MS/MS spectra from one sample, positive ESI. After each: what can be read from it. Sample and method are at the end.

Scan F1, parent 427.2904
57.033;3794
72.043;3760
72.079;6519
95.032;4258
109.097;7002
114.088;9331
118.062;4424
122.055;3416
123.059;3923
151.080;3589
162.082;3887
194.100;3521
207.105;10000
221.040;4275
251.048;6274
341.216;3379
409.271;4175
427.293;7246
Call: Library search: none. No formula scored well. Fragments with one fitting formula: 72.079 C4H10N+, 72.043 C3H6NO+, 57.033 C3H5O+. RT 122 s.

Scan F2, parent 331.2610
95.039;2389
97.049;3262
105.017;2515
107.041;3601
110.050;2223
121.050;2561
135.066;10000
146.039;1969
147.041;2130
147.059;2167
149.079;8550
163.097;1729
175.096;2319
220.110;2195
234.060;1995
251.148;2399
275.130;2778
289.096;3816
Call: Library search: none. No formula scored well. Fragments with one fitting formula: 105.017 C3H5O4+, 97.049 C3H5N4+. RT 125 s.

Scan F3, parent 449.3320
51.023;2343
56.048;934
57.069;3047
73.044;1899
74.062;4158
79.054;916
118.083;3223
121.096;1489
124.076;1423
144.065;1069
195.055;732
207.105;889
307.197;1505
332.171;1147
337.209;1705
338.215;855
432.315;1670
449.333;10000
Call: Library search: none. No formula scored well. Fragments with one fitting formula: 124.076 C7H10NO+, 121.096 C4H13N2O2+, 57.069 C4H9+. RT 120 s.

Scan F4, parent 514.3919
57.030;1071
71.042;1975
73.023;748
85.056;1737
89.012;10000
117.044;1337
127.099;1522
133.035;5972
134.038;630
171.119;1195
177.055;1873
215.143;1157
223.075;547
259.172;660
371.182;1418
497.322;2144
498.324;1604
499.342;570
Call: Ion formula probably C25H56NO9+. A better scan would help confirm this. RT 134 s.

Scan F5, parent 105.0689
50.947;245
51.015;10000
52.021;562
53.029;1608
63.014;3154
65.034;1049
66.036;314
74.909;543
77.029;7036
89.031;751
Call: Ion formula probably C8H9+. Some main peaks are unassigned, so the spectrum may be mixed. RT 119 s.

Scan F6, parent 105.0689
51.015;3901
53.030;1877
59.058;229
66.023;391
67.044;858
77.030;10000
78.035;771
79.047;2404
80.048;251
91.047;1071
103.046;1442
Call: Ion formula probably C8H9+. A better scan would help confirm this. Some main peaks are unassigned, so the spectrum may be mixed. RT 119 s.

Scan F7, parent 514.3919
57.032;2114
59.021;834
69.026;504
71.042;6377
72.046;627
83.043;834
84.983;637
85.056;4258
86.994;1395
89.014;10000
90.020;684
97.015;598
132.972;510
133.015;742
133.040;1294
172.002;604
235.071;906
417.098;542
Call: Ion formula probably C25H56NO9+. A better scan would help confirm this. Some main peaks are unassigned, so the spectrum may be mixed. RT 134 s.

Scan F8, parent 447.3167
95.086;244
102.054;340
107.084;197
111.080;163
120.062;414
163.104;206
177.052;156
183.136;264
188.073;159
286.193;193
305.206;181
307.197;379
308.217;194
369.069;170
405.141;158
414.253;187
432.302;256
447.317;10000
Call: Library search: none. No formula scored well. Fragments with one fitting formula: 102.054 C4H8NO2+, 95.086 C7H11+. RT 120 s.

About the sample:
Sample origin: Antarctic bacteria
Instrument: Agilent QTOF
Run details: medium: ISP2; treatment: untreated control
Dataset: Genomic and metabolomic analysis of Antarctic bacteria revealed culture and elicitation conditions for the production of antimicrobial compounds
Keywords: Metabolome, Antarctic, Bacteria
